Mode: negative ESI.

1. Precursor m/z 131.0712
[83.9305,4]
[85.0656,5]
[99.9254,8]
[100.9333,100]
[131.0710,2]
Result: Likely inorganic or metal-containing ion. Estimated probability 0.80. The spectrum may be mixed. Elutes at 791 s. Collision energy 35.

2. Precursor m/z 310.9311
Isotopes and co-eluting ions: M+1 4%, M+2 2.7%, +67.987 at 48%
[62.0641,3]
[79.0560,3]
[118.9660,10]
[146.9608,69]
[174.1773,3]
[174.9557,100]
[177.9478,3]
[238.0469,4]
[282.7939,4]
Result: Likely inorganic or metal-containing ion. Estimated probability 0.80. Elutes at 791 s. Collision energy 35.

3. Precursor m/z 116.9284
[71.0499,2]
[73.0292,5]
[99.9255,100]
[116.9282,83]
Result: Likely inorganic or metal-containing ion. Estimated probability 0.65. Elutes at 792 s. Collision energy 35.

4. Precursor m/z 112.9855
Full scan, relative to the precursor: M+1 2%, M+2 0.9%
[64.9868,4]
[68.9954,100] [CF3- (loss of CO2)]
[69.0343,7]
[84.9905,12] [CF3O- (loss of CO)]
[98.1287,4]
[110.9843,4]
[112.9853,4] [C2F3O2- (precursor)]
Result: Likely Trifluoroacetic acid, O=C(O)C(F)(F)F (C2HF3O2, [M-H]-). Class: Carboxylic acids and derivatives. Estimated probability 0.81. Elutes at 792 s. Collision energy 35.
Possible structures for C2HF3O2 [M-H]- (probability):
- Trifluoroacetic acid, O=C(O)C(F)(F)F: 0.81
- none of these: 0.19

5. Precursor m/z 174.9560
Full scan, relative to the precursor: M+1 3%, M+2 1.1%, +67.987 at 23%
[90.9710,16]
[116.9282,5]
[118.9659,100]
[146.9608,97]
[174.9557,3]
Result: Reads as calcium adduct ion (CaC3H3O6-). Estimated probability 0.89. Elutes at 792 s. Collision energy 35.

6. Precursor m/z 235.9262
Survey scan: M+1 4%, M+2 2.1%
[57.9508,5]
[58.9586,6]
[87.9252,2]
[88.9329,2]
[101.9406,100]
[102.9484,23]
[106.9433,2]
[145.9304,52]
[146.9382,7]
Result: Likely inorganic or metal-containing ion. Estimated probability 0.80. Elutes at 792 s. Collision energy 35.

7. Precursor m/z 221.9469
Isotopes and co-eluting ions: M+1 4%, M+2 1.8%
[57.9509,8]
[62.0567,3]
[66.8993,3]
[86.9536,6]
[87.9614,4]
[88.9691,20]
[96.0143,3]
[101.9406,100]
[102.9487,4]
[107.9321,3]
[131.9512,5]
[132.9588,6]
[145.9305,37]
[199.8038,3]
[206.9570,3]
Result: Likely inorganic or metal-containing ion. Estimated probability 0.80. Elutes at 793 s. Collision energy 35.

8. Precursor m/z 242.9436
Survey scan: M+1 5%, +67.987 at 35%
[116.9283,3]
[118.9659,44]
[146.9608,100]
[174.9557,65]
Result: Likely inorganic or metal-containing ion. A better scan would help confirm this. Estimated probability 0.78. Elutes at 793 s. Collision energy 35.

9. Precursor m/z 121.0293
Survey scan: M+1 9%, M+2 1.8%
[70.9202,3]
[75.0084,18]
[91.0008,3]
[92.0265,29] [C6H4O-•]
[93.0344,5] [C6H5O- (loss of CO)]
[121.0291,100] [C7H5O2- (precursor)]
Result: [M-H]- of C7H6O2; a weak lead is 4-hydroxybenzaldehyde, O=Cc1ccc(O)cc1 or something close to it. Class: Organooxygen compounds. Estimated probability 0.64. Elutes at 793 s. Collision energy 35.
Possible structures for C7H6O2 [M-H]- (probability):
- 4-hydroxybenzaldehyde, O=Cc1ccc(O)cc1: 0.32
- 3-Hydroxybenzaldehyde, O=Cc1cccc(O)c1: 0.18
- 3-(hydroxymethylidene)cyclopenta-1,4-diene-1-carbaldehyde, O=CC1=CC(=CO)C=C1: 0.04
- none of these: 0.46

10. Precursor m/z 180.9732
[50.9439,6]
[75.9472,5]
[89.9312,6]
[92.9195,27]
[92.9935,47]
[105.0046,6]
[112.9853,100] [C2F3O2- (loss of CHNaO2)]
[135.0773,5]
[136.9833,35] [C2HF3NaO2- (loss of CO2)]
[171.1442,7]
Result: Tentatively Trifluoroacetic acid, O=C(O)C(F)(F)F (C2HF3O2, [M-H+HCOONa]-). This ion alone may not settle the call. Estimated probability 0.68. The spectrum may be mixed. Elutes at 793 s. Collision energy 35.

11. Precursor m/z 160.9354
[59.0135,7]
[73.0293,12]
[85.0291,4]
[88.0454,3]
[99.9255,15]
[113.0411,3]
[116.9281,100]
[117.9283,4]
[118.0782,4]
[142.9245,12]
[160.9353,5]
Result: Likely inorganic or metal-containing ion. Estimated probability 0.80. The spectrum may be mixed. Elutes at 793 s. Collision energy 35.

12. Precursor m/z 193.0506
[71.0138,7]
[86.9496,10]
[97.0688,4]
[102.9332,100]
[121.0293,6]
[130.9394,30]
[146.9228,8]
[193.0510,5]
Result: Best ion formula, uncertain: C10H9O4-. Much of the strong signal is not assigned to this ion. The spectrum may be mixed. Elutes at 793 s. Collision energy 35.

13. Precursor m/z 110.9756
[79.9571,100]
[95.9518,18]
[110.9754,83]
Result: Likely Methyl bisulfate, COS(=O)(=O)O (CH4O4S, [M-H]-). Class: Organic sulfuric acids and derivatives. Estimated probability 0.81. The spectrum may be mixed. Elutes at 793 s. Collision energy 35.
Possible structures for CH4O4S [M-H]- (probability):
- Methyl bisulfate, COS(=O)(=O)O: 0.81
- none of these: 0.19

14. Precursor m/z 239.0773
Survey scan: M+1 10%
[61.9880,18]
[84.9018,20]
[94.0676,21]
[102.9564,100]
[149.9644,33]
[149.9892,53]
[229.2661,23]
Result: Best ion formula, uncertain: C8H15O8-. A better scan would help confirm this. Much of the strong signal is not assigned to this ion. Elutes at 793 s. Collision energy 35.

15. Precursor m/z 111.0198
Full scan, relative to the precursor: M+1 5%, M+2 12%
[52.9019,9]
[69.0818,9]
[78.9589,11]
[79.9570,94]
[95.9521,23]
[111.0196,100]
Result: Likely inorganic or metal-containing ion. Estimated probability 0.65. Elutes at 794 s. Collision energy 35.

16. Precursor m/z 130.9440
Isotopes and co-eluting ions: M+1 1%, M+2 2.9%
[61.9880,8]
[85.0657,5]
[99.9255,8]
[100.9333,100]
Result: Likely inorganic or metal-containing ion. Estimated probability 0.80. Elutes at 794 s. Collision energy 35.

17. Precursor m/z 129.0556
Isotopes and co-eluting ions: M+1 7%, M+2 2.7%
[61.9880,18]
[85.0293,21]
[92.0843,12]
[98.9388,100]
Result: Best ion formula, uncertain: C6H9O3-. Much of the strong signal is not assigned to this ion. Elutes at 794 s. Collision energy 35.

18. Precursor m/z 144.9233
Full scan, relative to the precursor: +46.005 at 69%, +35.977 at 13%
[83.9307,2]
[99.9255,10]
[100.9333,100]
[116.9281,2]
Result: Likely inorganic or metal-containing ion. Estimated probability 0.80. Elutes at 794 s. Collision energy 35.

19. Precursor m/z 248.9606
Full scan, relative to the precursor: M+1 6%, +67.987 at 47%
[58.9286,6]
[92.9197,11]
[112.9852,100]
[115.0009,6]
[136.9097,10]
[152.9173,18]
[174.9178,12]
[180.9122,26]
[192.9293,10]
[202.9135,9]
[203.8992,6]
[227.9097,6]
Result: Likely inorganic or metal-containing ion. A better scan would help confirm this. Estimated probability 0.78. Elutes at 795 s. Collision energy 35.

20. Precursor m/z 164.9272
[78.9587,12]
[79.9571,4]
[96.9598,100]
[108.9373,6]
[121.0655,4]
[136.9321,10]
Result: Likely inorganic or metal-containing ion. Estimated probability 0.80. The spectrum may be mixed. Elutes at 795 s. Collision energy 35.

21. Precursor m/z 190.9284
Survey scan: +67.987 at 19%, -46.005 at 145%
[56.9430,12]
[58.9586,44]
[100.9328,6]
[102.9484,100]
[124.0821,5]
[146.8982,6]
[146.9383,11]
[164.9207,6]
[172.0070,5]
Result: Likely inorganic or metal-containing ion. Estimated probability 0.80. Elutes at 795 s. Collision energy 35.

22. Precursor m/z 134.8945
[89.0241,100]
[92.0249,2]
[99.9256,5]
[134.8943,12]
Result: Likely inorganic or metal-containing ion. A better scan would help confirm this. Estimated probability 0.78. The spectrum may be mixed. Elutes at 795 s. Collision energy 35.

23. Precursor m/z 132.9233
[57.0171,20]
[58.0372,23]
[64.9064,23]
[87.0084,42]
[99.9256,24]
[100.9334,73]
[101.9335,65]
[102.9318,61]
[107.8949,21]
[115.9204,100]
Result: Likely inorganic or metal-containing ion. Estimated probability 0.80. The spectrum may be mixed. Elutes at 795 s. Collision energy 35.

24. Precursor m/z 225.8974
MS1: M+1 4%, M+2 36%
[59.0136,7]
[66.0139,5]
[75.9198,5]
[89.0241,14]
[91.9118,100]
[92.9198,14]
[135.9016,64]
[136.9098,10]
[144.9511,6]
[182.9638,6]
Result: Likely inorganic or metal-containing ion. Estimated probability 0.80. Elutes at 795 s. Collision energy 35.

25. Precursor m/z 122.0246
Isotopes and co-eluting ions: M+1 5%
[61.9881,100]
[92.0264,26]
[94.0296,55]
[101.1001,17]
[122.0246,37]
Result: Best ion formula, uncertain: C6H4NO2-. A better scan would help confirm this. Elutes at 795 s. Collision energy 35.

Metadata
Species: Homo sapiens
Acquired on: Thermo Fusion Tribrid Orbitrap
Study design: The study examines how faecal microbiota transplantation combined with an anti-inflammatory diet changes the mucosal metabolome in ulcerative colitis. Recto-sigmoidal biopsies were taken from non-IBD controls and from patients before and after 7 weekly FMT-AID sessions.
Material: colon biopsy
Treatment: before FMT-AID
Clinical group: ulcerative colitis
Sample: factor: Pre-FMT; chromatography: Reversed phase; ACQUITY UPLC CSH C18 (100 x 1 mm, 1.7 um)
Dataset: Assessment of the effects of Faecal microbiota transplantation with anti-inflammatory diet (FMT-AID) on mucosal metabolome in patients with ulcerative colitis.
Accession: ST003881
